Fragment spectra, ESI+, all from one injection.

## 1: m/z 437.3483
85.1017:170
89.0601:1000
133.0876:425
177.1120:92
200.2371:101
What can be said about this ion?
Tentatively CCCCCCCCCCCOCCOCCOCCOCCOCCOCCO or a related isomer (C23H48O7, [M+H]+). Class: Organooxygen compounds. (p = 0.57). RT = 6.5 min.
Structure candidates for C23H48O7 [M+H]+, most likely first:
  CCCCCCCCCCCOCCOCCOCCOCCOCCOCCO (0.57)
  other (0.43)
Fragment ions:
  m/z 85.1017 C6H13+
  m/z 89.0601 C4H9O2+
  m/z 133.0876 C6H13O3+
  m/z 177.1120 C8H17O4+

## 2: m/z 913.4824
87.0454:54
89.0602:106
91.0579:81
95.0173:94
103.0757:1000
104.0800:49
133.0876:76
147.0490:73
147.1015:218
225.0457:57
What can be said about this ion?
Fragments with one fitting formula: 89.0602 C4H9O2+, 87.0454 C4H7O2+. No formula scored well. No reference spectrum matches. RT = 9.8 min

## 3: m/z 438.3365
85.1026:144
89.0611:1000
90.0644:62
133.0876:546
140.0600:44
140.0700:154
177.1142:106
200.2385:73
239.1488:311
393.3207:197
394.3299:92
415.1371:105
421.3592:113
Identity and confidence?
Fragments with one fitting formula: 89.0611 C4H9O2+, 85.1026 C6H13+. No formula scored well. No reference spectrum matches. RT = 7.4 min

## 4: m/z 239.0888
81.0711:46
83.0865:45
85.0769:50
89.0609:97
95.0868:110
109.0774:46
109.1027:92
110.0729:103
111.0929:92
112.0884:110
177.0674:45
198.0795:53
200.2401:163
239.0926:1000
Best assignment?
Fragments with one fitting formula: 109.1027 C8H13+, 95.0868 C7H11+, 89.0609 C4H9O2+, 85.0769 C4H9N2+, 83.0865 C6H11+, 81.0711 C6H9+. No formula scored well. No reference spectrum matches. RT = 9.2 min

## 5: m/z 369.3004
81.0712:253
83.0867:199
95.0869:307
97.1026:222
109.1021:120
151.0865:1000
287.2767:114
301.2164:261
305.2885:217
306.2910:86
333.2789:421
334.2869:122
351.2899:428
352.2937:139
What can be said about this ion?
Composition C22H41O4+; not identified further. (p = 0.99). RT = 8.2 min.
Fragment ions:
  m/z 81.0712 C6H9+
  m/z 83.0867 C6H11+
  m/z 95.0869 C7H11+
  m/z 97.1026 C7H13+
  m/z 109.1021 C8H13+
  m/z 287.2767 C21H35+ (loss of CH6O4)
  m/z 333.2789 C22H37O2+ (loss of 2 H2O)
  m/z 351.2899 C22H39O3+ (loss of H2O)

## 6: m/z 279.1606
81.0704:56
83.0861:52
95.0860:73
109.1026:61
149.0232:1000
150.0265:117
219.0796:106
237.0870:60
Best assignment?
Tentatively Dibutyl phthalate, CCCCOC(=O)c1ccccc1C(=O)OCCCC or a related isomer (C16H22O4, [M+H]+). Class: Benzene and substituted derivatives. (p = 0.64). RT = 7.8 min.
Structure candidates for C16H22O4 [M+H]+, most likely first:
  Dibutyl phthalate, CCCCOC(=O)c1ccccc1C(=O)OCCCC (0.64)
  Diisobutyl phthalate, CC(C)COC(=O)c1ccccc1C(=O)OCC(C)C (0.08)
  other (0.28)
Fragment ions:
  m/z 81.0704 C6H9+
  m/z 83.0861 C6H11+
  m/z 95.0860 C7H11+
  m/z 109.1026 C8H13+
  m/z 149.0232 C8H5O3+

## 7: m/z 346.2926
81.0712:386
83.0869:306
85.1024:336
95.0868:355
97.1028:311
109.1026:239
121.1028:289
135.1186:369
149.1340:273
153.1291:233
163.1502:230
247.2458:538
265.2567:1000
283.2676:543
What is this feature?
Likely formula C19H36O4 ([M+NH4]+, ion C19H40NO4+). Class: Fatty Acyls. (p = 0.96). RT = 7.6 min.
Fragment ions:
  m/z 81.0712 C6H9+
  m/z 83.0869 C6H11+
  m/z 85.1024 C6H13+
  m/z 95.0868 C7H11+
  m/z 97.1028 C7H13+
  m/z 109.1026 C8H13+
  m/z 121.1028 C9H13+
  m/z 135.1186 C10H15+
  m/z 149.1340 C11H17+
  m/z 153.1291 C10H17O+
  m/z 163.1502 C12H19+

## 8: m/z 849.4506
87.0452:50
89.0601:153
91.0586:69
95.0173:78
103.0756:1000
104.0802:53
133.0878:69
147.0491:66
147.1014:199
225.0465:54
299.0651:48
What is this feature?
Fragments with one fitting formula: 89.0601 C4H9O2+, 87.0452 C4H7O2+. No formula scored well. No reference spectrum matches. RT = 9.5 min

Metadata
Mass spectrometer: Q Exactive
Preparation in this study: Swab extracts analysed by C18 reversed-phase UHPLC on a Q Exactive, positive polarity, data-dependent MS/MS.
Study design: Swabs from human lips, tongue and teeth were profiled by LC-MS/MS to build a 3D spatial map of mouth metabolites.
Method: C18 RP-UHPLC, Q Exactive, positive mode
Run type: standard
Title: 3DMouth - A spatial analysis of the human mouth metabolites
Tags: Human, Swab, Mouth, Teeth
